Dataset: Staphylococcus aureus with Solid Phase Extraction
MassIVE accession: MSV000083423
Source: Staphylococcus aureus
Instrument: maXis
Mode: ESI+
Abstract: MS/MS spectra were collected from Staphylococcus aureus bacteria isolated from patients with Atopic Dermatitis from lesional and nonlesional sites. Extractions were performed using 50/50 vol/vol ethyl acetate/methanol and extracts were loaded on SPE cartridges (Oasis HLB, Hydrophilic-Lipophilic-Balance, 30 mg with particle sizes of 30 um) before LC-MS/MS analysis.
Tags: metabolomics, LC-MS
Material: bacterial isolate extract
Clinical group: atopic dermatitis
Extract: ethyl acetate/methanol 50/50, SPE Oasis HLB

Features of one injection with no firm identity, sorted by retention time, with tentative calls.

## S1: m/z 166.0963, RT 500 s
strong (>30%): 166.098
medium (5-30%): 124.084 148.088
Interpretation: The ion is C8H12N3O+. This scan alone may not settle the call.

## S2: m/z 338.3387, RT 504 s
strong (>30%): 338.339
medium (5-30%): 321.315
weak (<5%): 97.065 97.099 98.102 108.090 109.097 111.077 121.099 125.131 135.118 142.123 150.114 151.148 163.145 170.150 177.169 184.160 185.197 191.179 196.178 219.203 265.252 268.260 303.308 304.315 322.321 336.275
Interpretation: Probably FA 22:1 amide, C22H43NO, as [M+H]+.

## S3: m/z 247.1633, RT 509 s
strong (>30%): 124.088 [C6H10N3+] 247.167 [C12H19N6+ (precursor)]
medium (5-30%): 125.084 148.075 165.110 180.906 206.132
Interpretation: Ion formula probably C12H19N6+.

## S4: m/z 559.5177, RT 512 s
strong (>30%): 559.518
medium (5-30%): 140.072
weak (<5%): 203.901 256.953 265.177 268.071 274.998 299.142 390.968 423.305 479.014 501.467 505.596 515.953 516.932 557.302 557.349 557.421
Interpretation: Ion formula probably C34H68N2NaO2+. This ion alone may not settle the call.

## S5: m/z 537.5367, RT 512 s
strong (>30%): 281.291 282.278 [C18H36NO+] 299.309 537.532 [C34H69N2O2+ (precursor)]
medium (5-30%): 203.052 261.184 283.280 300.311
weak (<5%): 519.525 [C34H67N2O+]
Interpretation: Tentatively N-[2-(hexadecanoylamino)ethyl]hexadecanamide, CCCCCCCCCCCCCCCC(=O)NCCNC(=O)CCCCCCCCCCCCCCC or a related isomer (C34H68N2O2, [M+H]+). Class: Fatty Acyls. This scan alone may not settle the call.
Candidates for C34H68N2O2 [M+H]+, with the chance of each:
N-[2-(hexadecanoylamino)ethyl]hexadecanamide, CCCCCCCCCCCCCCCC(=O)NCCNC(=O)CCCCCCCCCCCCCCC: 0.60
something else: 0.40

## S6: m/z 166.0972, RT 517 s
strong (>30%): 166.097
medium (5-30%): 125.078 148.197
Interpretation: Ion formula probably C8H12N3O+. This scan alone may not settle the call.

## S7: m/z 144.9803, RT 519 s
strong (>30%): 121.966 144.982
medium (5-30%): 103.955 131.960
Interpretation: Reads as iron adduct ion (FeC3H7NO2+). This scan alone may not settle the call.

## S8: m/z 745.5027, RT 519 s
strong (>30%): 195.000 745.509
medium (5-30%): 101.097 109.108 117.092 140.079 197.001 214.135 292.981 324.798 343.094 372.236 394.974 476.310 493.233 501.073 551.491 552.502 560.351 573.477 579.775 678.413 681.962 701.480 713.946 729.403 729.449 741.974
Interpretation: Formula candidates: C38H75NaO10P+ (score 0.13, explains 73%). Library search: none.

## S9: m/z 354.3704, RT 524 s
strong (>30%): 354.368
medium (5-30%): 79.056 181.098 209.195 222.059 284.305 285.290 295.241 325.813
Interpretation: Ion formula probably C23H48NO+. This scan alone may not settle the call.

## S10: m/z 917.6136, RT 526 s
strong (>30%): 259.167 [C17H23O2+] 415.175 [C23H27O7+] 471.241 [C27H35O7+] 527.300 [C31H43O7+] 563.228 [C32H35O9+] 675.352 [C40H51O9+] 693.369 749.426 [C44H61O10+] 750.428
medium (5-30%): 163.113 229.918 319.938 416.180 472.238 528.306 581.250 583.365 [C35H51O7+] 619.304 638.294 639.432 [C43H59O4+] 657.963 677.988 694.362 731.415 [C44H59O9+] 732.414 789.992 805.489 [C48H69O10+] 806.495
Interpretation: [M+H]+ of C56H84O10; best candidate, uncertain: CC(C)(C)c1cc(CCC(=O)OCC(CO)(COC(=O)CCc2cc(C(C)(C)C)c(O)c(C(C)(C)C)c2)COC(=O)CCc2cc(C(C)(C)C)c(O)c(C(C)(C)C)c2)cc(C(C)(C)C)c1O. This scan alone may not settle the call.
Candidates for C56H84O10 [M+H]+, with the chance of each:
CC(C)(C)c1cc(CCC(=O)OCC(CO)(COC(=O)CCc2cc(C(C)(C)C)c(O)c(C(C)(C)C)c2)COC(=O)CCc2cc(C(C)(C)C)c(O)c(C(C)(C)C)c2)cc(C(C)(C)C)c1O: 0.60
something else: 0.40

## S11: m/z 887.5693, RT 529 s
strong (>30%): 887.569 [C45H84NaO15+ (precursor)]
medium (5-30%): 645.340 [C30H54NaO13+] 646.352
weak (<5%): 191.103 [C10H16NaO2+] 194.994 249.009 [C4H9O12+] 271.163 [C16H24NaO2+] 284.268 299.256 [C18H35O3+] 327.248 [C17H36NaO4+] 335.265 347.100 400.888 405.128 407.138 445.280 483.290 524.481 541.484 [C33H65O5+] 579.023 625.388 [C32H58NaO10+] 645.171 645.205 647.365 719.529 840.809 863.602 882.290
Interpretation: Ion formula probably C45H84NaO15+.
Candidates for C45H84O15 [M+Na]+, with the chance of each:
CCC(C)CCCCCCCCCCC(=O)OCC(O)COC1OC(COC(=O)CCCCCCCCCCC(C)CC)C(O)C(OC2OC(CO)C(O)C(O)C2O)C1O: 0.08
Lutoside, CCCCCCCCCCCCCCC(=O)OCC(O)COC1OC(COC(=O)CCCCCCCCCCCC(C)C)C(O)C(OC2OC(CO)C(O)C(O)C2O)C1O: 0.07
something else: 0.85

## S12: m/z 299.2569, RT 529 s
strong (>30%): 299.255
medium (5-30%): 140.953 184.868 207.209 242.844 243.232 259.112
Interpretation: Ion formula probably C18H35O3+.

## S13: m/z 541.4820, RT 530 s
strong (>30%): 299.254 [C18H35O3+]
medium (5-30%): 80.946 90.971 107.967 147.940 209.073 241.887 261.210 274.983 283.285 299.303 329.012 523.460 524.420 524.462
weak (<5%): 282.287 488.317 538.537
Interpretation: Ion formula probably C33H65O5+.

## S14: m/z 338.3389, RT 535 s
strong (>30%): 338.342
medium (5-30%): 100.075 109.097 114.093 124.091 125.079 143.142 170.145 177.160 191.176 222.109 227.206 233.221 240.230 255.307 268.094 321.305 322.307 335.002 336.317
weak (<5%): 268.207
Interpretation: Ion formula probably C22H44NO+. This scan alone may not settle the call.

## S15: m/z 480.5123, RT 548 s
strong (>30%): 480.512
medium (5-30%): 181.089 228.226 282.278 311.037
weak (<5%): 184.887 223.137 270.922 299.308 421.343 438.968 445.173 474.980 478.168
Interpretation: Ion formula probably C32H66NO+. This scan alone may not settle the call.

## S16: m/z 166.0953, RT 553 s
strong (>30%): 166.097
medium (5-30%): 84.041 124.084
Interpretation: Ion formula probably C8H12N3O+. This scan alone may not settle the call.

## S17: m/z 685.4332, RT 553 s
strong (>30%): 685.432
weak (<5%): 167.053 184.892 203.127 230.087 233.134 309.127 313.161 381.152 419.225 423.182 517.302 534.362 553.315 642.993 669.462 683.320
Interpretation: The ion is C42H63NaO4P+. This ion alone may not settle the call.

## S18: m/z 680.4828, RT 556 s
strong (>30%): 663.448 [C42H64O4P+] 664.461
medium (5-30%): 123.078 289.103 [C23H13+] 327.073 [C18H16O4P+] 383.058 383.113 383.152 384.110 384.152 385.174 439.202 [C26H32O4P+] 440.198 [C25H31NO4P+] 459.048 495.256 496.274 512.672 551.290 551.343 552.351 573.360 608.387 [C37H55NO4P+] 661.595 663.579 677.414 677.433 678.391 678.463
Interpretation: [M+NH4]+ of C42H63O4P; best candidate, uncertain: Tris(2,4-di-tert-butylphenyl)phosphate, CC(C)(C)c1ccc(OP(=O)(Oc2ccc(C(C)(C)C)cc2C(C)(C)C)Oc2ccc(C(C)(C)C)cc2C(C)(C)C)c(C(C)(C)C)c1. This scan alone may not settle the call.
Candidates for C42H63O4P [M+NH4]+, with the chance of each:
Tris(2,4-di-tert-butylphenyl)phosphate, CC(C)(C)c1ccc(OP(=O)(Oc2ccc(C(C)(C)C)cc2C(C)(C)C)Oc2ccc(C(C)(C)C)cc2C(C)(C)C)c(C(C)(C)C)c1: 0.59
something else: 0.41

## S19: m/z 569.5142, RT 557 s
strong (>30%): 299.257 [C18H35O3+] 327.288 [C20H39O3+] 551.502 [C35H67O4+] 552.504
medium (5-30%): 95.082 97.104 109.105 243.225 253.250 [C17H33O+] 255.253 300.256 327.254 [C19H35O4+] 328.266 328.292 551.430 553.510 566.550
weak (<5%): 87.027 251.238 [C17H31O+] 327.215
Interpretation: Ion formula probably C35H69O5+.
